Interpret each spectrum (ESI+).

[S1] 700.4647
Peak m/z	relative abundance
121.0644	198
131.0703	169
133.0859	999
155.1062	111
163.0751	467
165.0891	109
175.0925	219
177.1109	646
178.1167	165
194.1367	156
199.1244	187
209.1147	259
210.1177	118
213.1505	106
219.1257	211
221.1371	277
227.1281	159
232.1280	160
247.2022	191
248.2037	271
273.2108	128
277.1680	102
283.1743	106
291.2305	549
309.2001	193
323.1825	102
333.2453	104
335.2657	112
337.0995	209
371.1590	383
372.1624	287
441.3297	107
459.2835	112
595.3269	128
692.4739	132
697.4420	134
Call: By mass alone: 155.1062 C9H15O2+, 133.0859 C6H13O3+, 131.0703 C6H11O3+, 121.0644 C8H9O+. No formula scored well. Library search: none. Observed at 417 s.

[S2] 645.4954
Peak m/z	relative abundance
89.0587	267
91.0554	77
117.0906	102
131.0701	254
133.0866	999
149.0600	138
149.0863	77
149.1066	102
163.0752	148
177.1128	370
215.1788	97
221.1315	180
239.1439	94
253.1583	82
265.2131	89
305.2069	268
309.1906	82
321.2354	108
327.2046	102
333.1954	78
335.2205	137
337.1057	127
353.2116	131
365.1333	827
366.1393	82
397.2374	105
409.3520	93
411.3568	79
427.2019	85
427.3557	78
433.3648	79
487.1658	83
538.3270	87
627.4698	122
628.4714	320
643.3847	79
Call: Precursor loses NH3 to 628.4714. By mass alone: 149.1066 C9H13N2+, 131.0701 C6H11O3+, 89.0587 C4H9O2+. No formula scored well. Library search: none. Observed at 426 s.

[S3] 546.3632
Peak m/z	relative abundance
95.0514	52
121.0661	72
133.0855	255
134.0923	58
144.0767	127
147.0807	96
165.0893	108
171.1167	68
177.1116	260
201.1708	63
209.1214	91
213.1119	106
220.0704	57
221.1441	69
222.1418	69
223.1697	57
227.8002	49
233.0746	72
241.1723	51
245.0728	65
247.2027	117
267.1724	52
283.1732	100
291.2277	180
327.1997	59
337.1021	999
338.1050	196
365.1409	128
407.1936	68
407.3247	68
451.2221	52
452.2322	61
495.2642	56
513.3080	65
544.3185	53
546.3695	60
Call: By mass alone: 171.1167 C13H15+, 133.0855 C6H13O3+. No formula scored well. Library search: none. Observed at 413 s.

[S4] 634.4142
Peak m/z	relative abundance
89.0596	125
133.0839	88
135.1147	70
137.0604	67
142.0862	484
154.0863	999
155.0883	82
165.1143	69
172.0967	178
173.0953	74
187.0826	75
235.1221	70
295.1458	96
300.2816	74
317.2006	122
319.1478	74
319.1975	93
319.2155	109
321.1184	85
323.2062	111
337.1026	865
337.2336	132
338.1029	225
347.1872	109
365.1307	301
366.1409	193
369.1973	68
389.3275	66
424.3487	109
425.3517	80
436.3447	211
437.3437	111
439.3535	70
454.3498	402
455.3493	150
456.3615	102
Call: Precursor loses C6H12O6 to 454.3498. By mass alone: 172.0967 C8H14NO3+, 154.0863 C8H12NO2+, 142.0862 C7H12NO2+, 89.0596 C4H9O2+. No formula scored well. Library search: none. Observed at 412 s.

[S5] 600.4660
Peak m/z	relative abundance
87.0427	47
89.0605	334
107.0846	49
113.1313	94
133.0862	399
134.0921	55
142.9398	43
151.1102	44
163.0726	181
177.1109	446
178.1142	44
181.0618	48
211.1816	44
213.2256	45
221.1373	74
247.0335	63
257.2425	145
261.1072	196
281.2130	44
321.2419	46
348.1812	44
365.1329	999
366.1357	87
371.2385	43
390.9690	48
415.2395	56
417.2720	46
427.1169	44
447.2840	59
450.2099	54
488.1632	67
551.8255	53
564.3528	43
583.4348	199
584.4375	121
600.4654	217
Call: The ion is C30H66NO10+. Observed at 425 s.

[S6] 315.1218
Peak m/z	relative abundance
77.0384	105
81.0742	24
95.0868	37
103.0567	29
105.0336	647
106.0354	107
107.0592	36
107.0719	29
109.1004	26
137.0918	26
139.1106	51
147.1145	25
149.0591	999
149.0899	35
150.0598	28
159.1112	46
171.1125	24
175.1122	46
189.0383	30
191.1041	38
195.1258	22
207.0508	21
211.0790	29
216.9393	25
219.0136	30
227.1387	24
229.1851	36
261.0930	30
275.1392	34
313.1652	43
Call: Tentatively Diethylene glycol dibenzoate, O=C(OCCOCCOC(=O)c1ccccc1)c1ccccc1 (C18H18O5, [M+H]+). Class: Benzene and substituted derivatives. This scan alone may not settle the call. Observed at 415 s.
Annotated peaks: 77.0384 C6H5+; 105.0336 C7H5O+; 149.0591 C9H9O2+; 175.1122 C12H15O+
Ranked candidates for C18H18O5 [M+H]+: Diethylene glycol dibenzoate, O=C(OCCOCCOC(=O)c1ccccc1)c1ccccc1 (68%); other (32%)

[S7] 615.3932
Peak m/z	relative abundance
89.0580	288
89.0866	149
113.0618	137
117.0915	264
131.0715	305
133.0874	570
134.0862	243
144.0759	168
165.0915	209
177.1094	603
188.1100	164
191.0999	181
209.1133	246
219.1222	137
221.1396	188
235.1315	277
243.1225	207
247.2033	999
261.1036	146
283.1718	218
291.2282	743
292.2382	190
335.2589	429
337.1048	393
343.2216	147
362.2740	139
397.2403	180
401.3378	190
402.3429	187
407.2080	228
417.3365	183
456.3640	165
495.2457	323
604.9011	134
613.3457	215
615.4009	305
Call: By mass alone: 144.0759 C5H10N3O2+, 117.0915 C6H13O2+. No formula scored well. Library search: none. Observed at 421 s.

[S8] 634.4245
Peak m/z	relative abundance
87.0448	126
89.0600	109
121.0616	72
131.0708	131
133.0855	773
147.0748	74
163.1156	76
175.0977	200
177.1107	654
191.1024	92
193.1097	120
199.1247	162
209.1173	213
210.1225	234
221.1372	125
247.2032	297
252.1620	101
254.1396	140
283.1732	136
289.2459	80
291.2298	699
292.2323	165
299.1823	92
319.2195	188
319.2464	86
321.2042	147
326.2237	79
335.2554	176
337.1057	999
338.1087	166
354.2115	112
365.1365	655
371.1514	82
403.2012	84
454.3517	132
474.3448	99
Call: By mass alone: 133.0855 C6H13O3+, 89.0600 C4H9O2+. No formula scored well. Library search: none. Observed at 418 s.

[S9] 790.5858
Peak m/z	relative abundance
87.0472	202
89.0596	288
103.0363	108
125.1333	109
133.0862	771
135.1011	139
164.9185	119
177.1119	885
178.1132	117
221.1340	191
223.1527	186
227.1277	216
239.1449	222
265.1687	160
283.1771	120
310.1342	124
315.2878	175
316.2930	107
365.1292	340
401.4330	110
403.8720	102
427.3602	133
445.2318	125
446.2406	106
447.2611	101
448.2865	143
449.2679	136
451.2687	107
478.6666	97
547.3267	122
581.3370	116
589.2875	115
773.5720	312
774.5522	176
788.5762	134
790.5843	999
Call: Best ion formula, uncertain: C39H84NO14+. This scan alone may not settle the call. Observed at 431 s.

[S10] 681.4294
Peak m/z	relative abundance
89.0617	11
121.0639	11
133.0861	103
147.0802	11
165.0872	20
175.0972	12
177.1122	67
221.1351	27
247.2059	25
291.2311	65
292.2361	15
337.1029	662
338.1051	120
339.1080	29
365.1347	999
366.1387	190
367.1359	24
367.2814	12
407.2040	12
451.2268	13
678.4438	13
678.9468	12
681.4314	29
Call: By mass alone: 133.0861 C6H13O3+. Candidate ion formulas, none certain: C36H61N2O10+ (score 0.15, explains 90%). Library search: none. Observed at 418 s.

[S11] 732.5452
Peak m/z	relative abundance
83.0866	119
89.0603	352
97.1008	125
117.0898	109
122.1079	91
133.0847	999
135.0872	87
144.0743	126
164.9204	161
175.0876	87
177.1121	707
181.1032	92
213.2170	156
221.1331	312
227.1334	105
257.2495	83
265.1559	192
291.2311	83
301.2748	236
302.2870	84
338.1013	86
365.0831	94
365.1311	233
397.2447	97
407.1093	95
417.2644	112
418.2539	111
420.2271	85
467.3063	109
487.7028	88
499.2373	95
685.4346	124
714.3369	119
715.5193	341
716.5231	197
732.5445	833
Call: Best ion formula, uncertain: C36H78NO13+. Observed at 419 s.
Annotated peaks: 89.0603 C4H9O2+; 97.1008 C7H13+; 117.0898 C6H13O2+; 133.0847 C6H13O3+; 177.1121 C8H17O4+; 291.2311 C19H31O2+; 301.2748 C21H35N+•; 715.5193 C36H75O13+ (loss of NH3); 732.5445 C36H78NO13+ precursor

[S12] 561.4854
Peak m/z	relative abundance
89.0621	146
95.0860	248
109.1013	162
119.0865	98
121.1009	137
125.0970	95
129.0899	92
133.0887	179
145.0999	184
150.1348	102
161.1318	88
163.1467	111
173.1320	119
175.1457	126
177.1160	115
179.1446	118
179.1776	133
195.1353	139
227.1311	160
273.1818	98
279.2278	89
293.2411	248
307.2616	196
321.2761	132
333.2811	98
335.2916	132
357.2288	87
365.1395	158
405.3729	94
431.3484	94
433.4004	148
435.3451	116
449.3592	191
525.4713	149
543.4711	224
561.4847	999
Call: Best ion formula, uncertain: C36H65O4+. Observed at 428 s.

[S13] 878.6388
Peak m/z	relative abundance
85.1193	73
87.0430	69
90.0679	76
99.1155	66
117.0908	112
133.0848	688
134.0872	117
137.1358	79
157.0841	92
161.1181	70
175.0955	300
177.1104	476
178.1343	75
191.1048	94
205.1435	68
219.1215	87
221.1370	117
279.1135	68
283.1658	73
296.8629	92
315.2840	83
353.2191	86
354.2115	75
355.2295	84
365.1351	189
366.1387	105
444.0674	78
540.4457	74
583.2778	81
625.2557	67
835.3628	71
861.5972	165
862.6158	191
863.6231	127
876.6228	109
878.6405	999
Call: Best ion formula, uncertain: C43H92NO16+. Observed at 429 s.

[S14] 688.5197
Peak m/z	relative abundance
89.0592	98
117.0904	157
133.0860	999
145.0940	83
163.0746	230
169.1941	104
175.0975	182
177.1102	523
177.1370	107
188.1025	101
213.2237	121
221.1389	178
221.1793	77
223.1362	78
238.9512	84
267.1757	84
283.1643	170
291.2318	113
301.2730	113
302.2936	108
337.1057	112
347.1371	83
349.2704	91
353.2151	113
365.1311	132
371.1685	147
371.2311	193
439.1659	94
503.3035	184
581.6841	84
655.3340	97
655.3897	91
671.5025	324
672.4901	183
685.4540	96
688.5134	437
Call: Tentatively CCCCCCCCCCCCOCCOCCOCCOCCOCCOCCOCCOCCOCCOCCOCCO or a related isomer (C34H70O12, [M+NH4]+). Class: Organooxygen compounds. Observed at 420 s.
Annotated peaks: 89.0592 C4H9O2+; 117.0904 C6H13O2+; 133.0860 C6H13O3+; 163.0746 C10H11O2+; 169.1941 C12H25+; 291.2318 C19H31O2+; 301.2730 C18H37O3+; 353.2151 C16H33O8+; 371.2311 C19H33NO6+•; 503.3035 C22H47O12+; 672.4901 C33H70NO12+ (loss of CH4); 688.5134 C34H74NO12+ precursor
Ranked candidates for C34H70O12 [M+NH4]+: CCCCCCCCCCCCOCCOCCOCCOCCOCCOCCOCCOCCOCCOCCOCCO (38%); CCCCCCCCCOCCOCCOCCOCCOCCOCCOCCOCCOCCOCCOCCOCCC (9%); CCCCCCCOCCOCCOCCOCCOCCOCCOCCOCCOCCOCCOCCOCCCCC (3%); other (50%)

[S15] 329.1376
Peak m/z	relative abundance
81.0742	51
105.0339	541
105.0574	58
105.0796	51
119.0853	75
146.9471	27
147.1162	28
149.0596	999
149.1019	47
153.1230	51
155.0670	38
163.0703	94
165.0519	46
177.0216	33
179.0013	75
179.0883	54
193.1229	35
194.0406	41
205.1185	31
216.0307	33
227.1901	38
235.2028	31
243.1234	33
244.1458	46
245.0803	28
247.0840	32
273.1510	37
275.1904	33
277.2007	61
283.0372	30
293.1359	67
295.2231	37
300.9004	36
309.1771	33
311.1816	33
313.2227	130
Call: Likely formula C19H20O5 ([M+H]+, ion C19H21O5+). Observed at 404 s.
Annotated peaks: 105.0339 C7H5O+; 119.0853 C9H11+; 149.0596 C9H9O2+

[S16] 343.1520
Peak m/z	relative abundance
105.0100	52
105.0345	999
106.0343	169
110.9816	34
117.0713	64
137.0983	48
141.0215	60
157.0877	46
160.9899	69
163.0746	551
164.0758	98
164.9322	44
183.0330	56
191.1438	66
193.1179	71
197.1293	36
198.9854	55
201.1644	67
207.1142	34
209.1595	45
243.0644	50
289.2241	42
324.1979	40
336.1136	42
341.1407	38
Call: The ion is C20H23O5+. This scan alone may not settle the call. Observed at 398 s.

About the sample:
Organism: Homo sapiens
MS platform: maXis
Study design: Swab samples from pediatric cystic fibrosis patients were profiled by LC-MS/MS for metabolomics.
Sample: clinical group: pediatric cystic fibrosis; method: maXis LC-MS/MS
Dataset: Pediatric CF samples
